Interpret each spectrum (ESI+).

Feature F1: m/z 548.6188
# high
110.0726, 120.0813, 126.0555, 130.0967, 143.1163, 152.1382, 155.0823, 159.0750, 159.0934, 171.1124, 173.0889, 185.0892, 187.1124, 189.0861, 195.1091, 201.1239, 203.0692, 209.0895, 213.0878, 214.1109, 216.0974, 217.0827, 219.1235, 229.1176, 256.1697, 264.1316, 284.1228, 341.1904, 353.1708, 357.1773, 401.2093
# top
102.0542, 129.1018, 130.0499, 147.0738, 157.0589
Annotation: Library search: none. Formula: undetermined. By mass alone: 130.0499 C5H8NO3+, 126.0555 C6H8NO2+, 120.0813 C8H10N+, 102.0542 C4H8NO2+. Possible markers: 120.0813 (phenylalanine immonium). Eluted at 232 s.

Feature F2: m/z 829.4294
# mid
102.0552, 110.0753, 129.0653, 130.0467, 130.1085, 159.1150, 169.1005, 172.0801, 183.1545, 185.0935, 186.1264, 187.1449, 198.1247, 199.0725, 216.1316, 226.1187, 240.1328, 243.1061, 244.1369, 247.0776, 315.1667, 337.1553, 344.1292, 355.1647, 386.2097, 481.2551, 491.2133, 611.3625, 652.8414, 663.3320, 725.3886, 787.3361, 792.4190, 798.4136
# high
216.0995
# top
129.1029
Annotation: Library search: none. Formula: undetermined. By mass alone: 169.1005 C13H13+, 129.1029 C6H13N2O+, 102.0552 C4H8NO2+. Eluted at 225 s.

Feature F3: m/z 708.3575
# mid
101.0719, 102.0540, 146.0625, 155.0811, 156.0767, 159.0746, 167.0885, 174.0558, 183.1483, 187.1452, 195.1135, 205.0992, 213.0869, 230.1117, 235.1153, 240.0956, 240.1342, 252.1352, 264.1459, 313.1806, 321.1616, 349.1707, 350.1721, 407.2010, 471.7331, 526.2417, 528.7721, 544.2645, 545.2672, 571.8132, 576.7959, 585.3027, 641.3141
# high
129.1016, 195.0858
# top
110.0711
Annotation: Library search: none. Formula: undetermined. By mass alone: 102.0540 C4H8NO2+, 101.0719 C4H9N2O+. Eluted at 177 s.

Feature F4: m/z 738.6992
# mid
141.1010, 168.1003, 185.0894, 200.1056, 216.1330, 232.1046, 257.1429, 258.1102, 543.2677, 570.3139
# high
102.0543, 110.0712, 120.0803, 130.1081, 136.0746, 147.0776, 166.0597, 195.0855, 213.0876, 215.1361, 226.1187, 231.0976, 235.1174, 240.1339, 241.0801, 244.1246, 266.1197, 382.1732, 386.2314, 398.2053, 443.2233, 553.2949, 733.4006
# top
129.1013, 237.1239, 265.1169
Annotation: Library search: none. Formula: undetermined. By mass alone: 120.0803 C8H10N+, 102.0543 C4H8NO2+. Possible markers: 120.0803 (phenylalanine immonium). Eluted at 224 s.

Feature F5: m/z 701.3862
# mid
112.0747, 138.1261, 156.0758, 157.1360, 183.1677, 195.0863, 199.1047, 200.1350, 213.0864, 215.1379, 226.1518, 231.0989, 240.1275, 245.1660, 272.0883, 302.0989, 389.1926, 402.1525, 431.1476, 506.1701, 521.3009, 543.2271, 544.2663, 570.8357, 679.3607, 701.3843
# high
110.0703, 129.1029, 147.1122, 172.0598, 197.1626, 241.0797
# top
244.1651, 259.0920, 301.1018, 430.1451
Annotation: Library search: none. Formula candidates: C41H51F2N4O4+ (score 0.38, explains 100%). By mass alone: 129.1029 C6H13N2O+. Eluted at 201 s.

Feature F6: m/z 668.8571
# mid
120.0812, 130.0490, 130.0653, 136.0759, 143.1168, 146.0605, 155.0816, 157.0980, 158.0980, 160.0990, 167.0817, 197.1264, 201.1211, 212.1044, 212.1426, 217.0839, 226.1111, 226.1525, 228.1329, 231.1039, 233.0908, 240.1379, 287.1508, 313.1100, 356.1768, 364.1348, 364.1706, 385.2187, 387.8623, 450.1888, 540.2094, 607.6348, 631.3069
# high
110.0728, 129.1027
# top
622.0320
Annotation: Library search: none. Formula: undetermined. By mass alone: 130.0653 C9H8N+, 129.1027 C6H13N2O+, 120.0812 C8H10N+. Eluted at 226 s.

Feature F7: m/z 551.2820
# mid
101.0699 [C4H9N2O+], 147.1120 [C6H15N2O2+], 162.1013 [C9H12N3+], 167.0901 [C6H15O5+], 174.0893, 199.1039 [C4H15N4O5+], 201.1207, 204.1327 [C8H18N3O3+], 207.1221, 212.1139, 235.1177, 238.1220, 258.1454, 265.1179, 275.1689 [C11H23N4O4+], 282.1180, 283.1411, 295.1820 [C19H23N2O+], 341.1885, 382.1866 [C19H28NO7+], 400.1542, 408.1913 [C23H26N3O4+], 425.2210, 497.2144
# high
120.0798 [C8H10N+], 129.1015 [C6H13N2O+], 136.0753 [C8H10NO+], 157.1324 [C8H17N2O+], 166.0589, 192.1010 [C11H14NO2+], 195.0870, 257.1379, 398.2110, 443.2585 [C19H35N6O6+]
# top
110.0712 [C5H8N3+], 237.1212
Annotation: Tentative composition C25H39N6O8+. The call may need more than this one scan. Confidence 0.69. Eluted at 223 s.
Possible structures for C25H38N6O8 [M+H]+ (probability): CC(C)CC(N)C(=O)NC(CCC(N)=O)C(=O)NCC(=O)NC(Cc1ccccc1)C(=O)NC(CO)C(=O)O (in silico), p=0.13; not listed, p=0.87

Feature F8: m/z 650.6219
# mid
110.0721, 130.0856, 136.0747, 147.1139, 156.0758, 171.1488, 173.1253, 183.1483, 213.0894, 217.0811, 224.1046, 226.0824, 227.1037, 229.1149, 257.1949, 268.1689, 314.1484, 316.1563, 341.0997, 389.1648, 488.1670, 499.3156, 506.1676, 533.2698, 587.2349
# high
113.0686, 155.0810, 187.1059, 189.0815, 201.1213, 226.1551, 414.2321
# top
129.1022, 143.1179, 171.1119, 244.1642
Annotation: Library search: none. Formula: undetermined. Eluted at 233 s.

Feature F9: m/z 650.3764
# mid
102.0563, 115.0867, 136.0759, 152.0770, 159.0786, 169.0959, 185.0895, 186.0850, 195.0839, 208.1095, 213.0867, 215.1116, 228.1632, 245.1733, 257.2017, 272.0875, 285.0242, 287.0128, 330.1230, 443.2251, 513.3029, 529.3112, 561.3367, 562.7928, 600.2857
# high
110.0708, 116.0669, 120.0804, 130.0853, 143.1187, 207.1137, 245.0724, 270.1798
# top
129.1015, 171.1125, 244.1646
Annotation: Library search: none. Formula: undetermined. By mass alone: 143.1187 C7H15N2O+, 120.0804 C8H10N+, 115.0867 C5H11N2O+. Possible markers: 120.0804 (phenylalanine immonium). Eluted at 214 s.

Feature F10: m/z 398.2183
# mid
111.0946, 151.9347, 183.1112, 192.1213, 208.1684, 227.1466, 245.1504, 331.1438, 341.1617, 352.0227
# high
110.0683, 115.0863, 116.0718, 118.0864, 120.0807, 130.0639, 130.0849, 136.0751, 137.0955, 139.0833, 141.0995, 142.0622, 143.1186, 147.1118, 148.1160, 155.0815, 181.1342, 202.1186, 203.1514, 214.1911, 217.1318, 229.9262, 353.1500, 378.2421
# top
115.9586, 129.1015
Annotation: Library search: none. Formula: undetermined. By mass alone: 147.1118 C6H15N2O2+, 143.1186 C7H15N2O+, 120.0807 C8H10N+, 118.0864 C5H12NO2+, 115.0863 C5H11N2O+. Possible markers: 120.0807 (phenylalanine immonium). Eluted at 198 s.

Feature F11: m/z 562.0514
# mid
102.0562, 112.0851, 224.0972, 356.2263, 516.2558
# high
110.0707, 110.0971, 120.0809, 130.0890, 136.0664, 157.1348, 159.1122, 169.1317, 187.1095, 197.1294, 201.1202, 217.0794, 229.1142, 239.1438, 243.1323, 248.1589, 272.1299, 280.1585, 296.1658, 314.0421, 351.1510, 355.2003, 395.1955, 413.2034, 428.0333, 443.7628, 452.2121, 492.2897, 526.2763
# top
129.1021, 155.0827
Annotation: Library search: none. Formula: undetermined. By mass alone: 120.0809 C8H10N+, 110.0971 C7H12N+. Possible markers: 120.0809 (phenylalanine immonium). Eluted at 234 s.

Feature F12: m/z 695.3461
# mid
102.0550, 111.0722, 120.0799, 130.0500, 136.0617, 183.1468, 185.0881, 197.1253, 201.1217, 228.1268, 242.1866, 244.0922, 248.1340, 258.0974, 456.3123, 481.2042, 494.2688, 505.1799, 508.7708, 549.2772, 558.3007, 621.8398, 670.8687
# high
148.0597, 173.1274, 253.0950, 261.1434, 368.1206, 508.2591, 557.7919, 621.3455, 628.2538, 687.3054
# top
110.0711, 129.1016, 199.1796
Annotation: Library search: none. Formula: undetermined. Precursor loses C2H2O3 to 621.3455. By mass alone: 130.0500 C5H8NO3+, 102.0550 C4H8NO2+. Eluted at 201 s.

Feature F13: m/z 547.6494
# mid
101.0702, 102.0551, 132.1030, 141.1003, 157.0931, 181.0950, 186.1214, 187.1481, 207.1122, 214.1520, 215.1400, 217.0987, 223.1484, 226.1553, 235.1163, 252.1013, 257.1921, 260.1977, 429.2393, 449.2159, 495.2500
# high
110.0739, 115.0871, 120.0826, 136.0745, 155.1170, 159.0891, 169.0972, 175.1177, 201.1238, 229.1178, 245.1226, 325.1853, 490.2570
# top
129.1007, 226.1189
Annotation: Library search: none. Formula: undetermined. By mass alone: 115.0871 C5H11N2O+, 102.0551 C4H8NO2+, 101.0702 C4H9N2O+. Eluted at 235 s.

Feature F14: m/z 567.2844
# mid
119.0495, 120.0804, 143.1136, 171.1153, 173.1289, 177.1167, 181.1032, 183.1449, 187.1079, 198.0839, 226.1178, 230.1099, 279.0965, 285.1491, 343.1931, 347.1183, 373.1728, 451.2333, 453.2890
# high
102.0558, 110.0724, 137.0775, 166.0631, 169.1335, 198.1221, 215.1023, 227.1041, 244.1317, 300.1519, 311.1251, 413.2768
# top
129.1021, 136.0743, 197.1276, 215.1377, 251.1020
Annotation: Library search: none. Formula: undetermined. By mass alone: 120.0804 C8H10N+, 102.0558 C4H8NO2+. Possible markers: 120.0804 (phenylalanine immonium). Eluted at 239 s.

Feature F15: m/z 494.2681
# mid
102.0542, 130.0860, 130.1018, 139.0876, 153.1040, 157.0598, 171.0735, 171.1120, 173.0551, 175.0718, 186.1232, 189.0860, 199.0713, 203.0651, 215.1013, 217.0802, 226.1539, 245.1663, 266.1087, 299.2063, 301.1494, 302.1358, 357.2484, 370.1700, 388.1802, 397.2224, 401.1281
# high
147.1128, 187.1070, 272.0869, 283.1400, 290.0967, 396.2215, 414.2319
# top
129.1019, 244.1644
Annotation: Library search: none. Formula candidates: C21H40N3O10+ (score 0.08, explains 92%). By mass alone: 102.0542 C4H8NO2+. Eluted at 213 s.

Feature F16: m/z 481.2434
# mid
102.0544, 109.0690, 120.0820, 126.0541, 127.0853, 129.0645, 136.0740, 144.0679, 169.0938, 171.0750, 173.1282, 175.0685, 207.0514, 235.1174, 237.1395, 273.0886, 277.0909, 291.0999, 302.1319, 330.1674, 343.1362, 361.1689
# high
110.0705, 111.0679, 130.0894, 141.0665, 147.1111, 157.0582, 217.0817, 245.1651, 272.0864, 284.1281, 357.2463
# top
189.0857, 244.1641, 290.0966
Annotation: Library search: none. Formula: undetermined. By mass alone: 147.1111 C6H15N2O2+, 102.0544 C4H8NO2+. Eluted at 164 s.

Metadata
Species: Homo sapiens
Mass spectrometer: maXis
Material: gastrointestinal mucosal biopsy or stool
Method: aqueous extract, maXis
Title: Human dataset
